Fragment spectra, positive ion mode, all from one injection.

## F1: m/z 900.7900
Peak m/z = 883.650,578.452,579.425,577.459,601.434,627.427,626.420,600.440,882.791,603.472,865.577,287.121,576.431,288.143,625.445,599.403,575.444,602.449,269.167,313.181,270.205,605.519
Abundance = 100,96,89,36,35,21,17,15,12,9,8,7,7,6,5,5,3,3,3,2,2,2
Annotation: Tentative composition C57H104NO6+. The selected precursor is its M+2 isotope peak. RT = 27.5 min

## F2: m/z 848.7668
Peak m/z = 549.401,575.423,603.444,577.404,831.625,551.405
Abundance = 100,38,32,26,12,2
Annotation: Ion formula C53H102NO6+; adduct and structure open. This scan alone may not settle the call. Some main peaks are unassigned, so the spectrum may be mixed. RT = 27.5 min

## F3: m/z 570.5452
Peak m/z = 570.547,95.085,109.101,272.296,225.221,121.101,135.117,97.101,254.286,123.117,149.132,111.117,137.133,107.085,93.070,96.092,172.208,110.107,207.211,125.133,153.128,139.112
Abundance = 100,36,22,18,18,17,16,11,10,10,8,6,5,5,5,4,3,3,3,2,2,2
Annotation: Tentative composition C35H72NO4+. This scan alone may not settle the call. RT = 27.6 min.
Annotated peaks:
- 93.070 C7H9+
- 95.085 C7H11+
- 97.101 C7H13+
- 107.085 C8H11+
- 109.101 C8H13+
- 111.117 C8H15+
- 121.101 C9H13+
- 123.117 C9H15+
- 125.133 C9H17+
- 135.117 C10H15+
- 137.133 C10H17+
- 139.112 C9H15O+
- 149.132 C11H17+
- 153.128 C10H17O+
- 207.211 C15H27+
- 225.221 C15H29O+
- 570.547 C35H72NO4+ precursor

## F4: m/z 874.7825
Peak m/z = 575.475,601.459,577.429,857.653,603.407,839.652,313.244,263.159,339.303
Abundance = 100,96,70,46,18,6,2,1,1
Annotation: Tentative composition C55H104NO6+. Some main peaks are unassigned, so the spectrum may be mixed. RT = 27.6 min

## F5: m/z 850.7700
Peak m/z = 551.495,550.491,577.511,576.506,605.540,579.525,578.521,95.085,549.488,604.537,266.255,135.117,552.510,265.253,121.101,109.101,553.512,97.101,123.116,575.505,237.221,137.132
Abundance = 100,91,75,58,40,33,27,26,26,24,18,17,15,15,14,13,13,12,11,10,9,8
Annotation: Tentative composition C53H102NO6+. The selected precursor is its M+2 isotope peak. RT = 27.6 min

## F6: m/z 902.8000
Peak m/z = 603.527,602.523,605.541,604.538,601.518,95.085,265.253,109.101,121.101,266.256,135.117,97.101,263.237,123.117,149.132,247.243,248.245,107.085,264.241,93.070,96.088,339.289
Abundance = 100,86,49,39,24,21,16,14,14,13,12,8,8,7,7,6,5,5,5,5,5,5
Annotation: By mass alone: 149.132 C11H17+, 135.117 C10H15+, 123.117 C9H15+, 121.101 C9H13+, 109.101 C8H13+, 107.085 C8H11+, 97.101 C7H13+, 95.085 C7H11+, 93.070 C7H9+. RT = 27.6 min

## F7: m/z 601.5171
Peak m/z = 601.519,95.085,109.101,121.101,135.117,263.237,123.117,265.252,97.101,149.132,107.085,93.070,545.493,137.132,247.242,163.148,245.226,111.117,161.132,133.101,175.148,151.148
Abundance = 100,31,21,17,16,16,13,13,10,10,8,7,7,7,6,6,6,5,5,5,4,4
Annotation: Tentative composition C39H69O4+. RT = 27.6 min.
Annotated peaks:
- 93.070 C7H9+
- 95.085 C7H11+
- 97.101 C7H13+
- 107.085 C8H11+
- 109.101 C8H13+
- 111.117 C8H15+
- 121.101 C9H13+
- 123.117 C9H15+
- 133.101 C10H13+
- 135.117 C10H15+
- 137.132 C10H17+
- 149.132 C11H17+
- 151.148 C11H19+
- 161.132 C12H17+
- 163.148 C12H19+
- 175.148 C13H19+
- 245.226 C18H29+
- 247.242 C18H31+
- 263.237 C18H31O+
- 265.252 C18H33O+
- 545.493 C36H65O3+ loss of C3H4O
- 601.519 C39H69O4+ precursor

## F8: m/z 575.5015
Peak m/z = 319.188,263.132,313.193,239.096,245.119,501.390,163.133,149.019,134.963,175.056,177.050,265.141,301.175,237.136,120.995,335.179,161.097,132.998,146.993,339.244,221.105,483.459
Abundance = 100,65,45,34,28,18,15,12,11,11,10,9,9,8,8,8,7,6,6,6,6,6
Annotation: Ion formula C37H67O4+; adduct and structure open. This scan alone may not settle the call. Some main peaks are unassigned, so the spectrum may be mixed. RT = 27.7 min

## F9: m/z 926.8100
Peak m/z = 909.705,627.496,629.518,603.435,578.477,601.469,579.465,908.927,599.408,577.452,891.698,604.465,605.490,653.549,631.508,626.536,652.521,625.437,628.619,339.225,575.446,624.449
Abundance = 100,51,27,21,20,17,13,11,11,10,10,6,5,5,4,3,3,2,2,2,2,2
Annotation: Ion formula C59H108NO6+; adduct and structure open. This scan alone may not settle the call. Some main peaks are unassigned, so the spectrum may be mixed. RT = 27.7 min

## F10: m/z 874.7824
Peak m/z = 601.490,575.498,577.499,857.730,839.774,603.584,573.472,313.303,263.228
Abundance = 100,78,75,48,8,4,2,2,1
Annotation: Tentative composition C55H104NO6+. Some main peaks are unassigned, so the spectrum may be mixed. RT = 27.7 min

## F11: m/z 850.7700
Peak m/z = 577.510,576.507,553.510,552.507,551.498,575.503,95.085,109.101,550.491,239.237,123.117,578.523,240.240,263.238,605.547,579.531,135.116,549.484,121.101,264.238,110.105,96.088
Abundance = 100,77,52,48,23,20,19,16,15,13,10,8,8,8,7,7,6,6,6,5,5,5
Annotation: Tentative composition C53H102NO6+. The selected precursor is its M+2 isotope peak. RT = 27.7 min

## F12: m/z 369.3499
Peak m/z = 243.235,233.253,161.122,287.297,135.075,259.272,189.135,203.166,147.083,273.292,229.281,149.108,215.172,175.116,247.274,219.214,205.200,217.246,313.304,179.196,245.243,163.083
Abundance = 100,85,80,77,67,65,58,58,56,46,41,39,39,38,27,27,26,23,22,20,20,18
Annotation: Tentative composition C27H45+. This scan alone may not settle the call. Some main peaks are unassigned, so the spectrum may be mixed. RT = 27.8 min

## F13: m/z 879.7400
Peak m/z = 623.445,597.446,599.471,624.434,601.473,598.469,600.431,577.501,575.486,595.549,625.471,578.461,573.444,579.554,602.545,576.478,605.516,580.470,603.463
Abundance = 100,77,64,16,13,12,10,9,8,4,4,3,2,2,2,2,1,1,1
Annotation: Tentative composition C55H100NaO6+. This scan alone may not settle the call. RT = 27.8 min

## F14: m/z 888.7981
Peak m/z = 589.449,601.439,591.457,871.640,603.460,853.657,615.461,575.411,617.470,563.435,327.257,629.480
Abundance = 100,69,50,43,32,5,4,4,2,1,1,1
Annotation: Ion formula C56H106NO6+; adduct and structure open. This scan alone may not settle the call. Some main peaks are unassigned, so the spectrum may be mixed. RT = 27.8 min

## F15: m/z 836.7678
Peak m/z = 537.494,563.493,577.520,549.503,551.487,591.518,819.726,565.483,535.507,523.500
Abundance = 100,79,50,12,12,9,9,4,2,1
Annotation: Ion formula C52H102NO6+; adduct and structure open. This scan alone may not settle the call. RT = 27.8 min

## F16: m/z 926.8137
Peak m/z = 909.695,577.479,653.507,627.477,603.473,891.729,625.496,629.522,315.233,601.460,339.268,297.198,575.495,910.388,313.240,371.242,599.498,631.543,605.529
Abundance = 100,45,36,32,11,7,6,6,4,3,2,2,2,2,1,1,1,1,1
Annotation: Tentative composition C59H108NO6+. This scan alone may not settle the call. Some main peaks are unassigned, so the spectrum may be mixed. RT = 27.8 min

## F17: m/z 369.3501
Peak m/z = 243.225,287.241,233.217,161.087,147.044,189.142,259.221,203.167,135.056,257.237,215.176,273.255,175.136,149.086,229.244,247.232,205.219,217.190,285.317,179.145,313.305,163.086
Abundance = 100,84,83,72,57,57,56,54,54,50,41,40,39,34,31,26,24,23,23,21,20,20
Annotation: Ion formula C27H45+; adduct and structure open. This scan alone may not settle the call. Some main peaks are unassigned, so the spectrum may be mixed. RT = 27.9 min

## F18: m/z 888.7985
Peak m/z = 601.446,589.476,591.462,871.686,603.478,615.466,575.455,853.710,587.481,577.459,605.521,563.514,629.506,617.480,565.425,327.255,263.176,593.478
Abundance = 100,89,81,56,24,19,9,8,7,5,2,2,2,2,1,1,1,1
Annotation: Ion formula C56H106NO6+; adduct and structure open. This scan alone may not settle the call. Some main peaks are unassigned, so the spectrum may be mixed. RT = 27.9 min

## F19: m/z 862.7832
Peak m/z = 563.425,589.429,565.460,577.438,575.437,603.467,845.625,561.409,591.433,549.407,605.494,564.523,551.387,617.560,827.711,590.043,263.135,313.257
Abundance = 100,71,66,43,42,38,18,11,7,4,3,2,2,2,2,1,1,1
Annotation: Ion formula C54H104NO6+; adduct and structure open. This scan alone may not settle the call. Some main peaks are unassigned, so the spectrum may be mixed. RT = 27.9 min

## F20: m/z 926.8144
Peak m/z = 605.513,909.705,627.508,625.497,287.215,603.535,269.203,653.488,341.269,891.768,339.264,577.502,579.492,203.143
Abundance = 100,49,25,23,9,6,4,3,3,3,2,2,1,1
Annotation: Tentative composition C59H108NO6+. RT = 28.0 min.
Annotated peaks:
- 603.535 C39H71O4+
- 605.513 C38H69O5+

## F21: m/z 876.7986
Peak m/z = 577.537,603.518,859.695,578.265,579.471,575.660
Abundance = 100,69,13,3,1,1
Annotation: Ion formula C55H106NO6+; adduct and structure open. This scan alone may not settle the call. RT = 28.0 min

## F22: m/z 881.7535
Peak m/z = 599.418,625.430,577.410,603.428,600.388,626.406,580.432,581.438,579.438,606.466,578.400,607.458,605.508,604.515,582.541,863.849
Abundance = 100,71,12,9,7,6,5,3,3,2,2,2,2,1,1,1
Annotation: Ion formula C55H102NaO6+; adduct and structure open. This scan alone may not settle the call. Some main peaks are unassigned, so the spectrum may be mixed. RT = 28.0 min

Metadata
Source: Homo sapiens
Instrument: LTQ Velos ETD
Run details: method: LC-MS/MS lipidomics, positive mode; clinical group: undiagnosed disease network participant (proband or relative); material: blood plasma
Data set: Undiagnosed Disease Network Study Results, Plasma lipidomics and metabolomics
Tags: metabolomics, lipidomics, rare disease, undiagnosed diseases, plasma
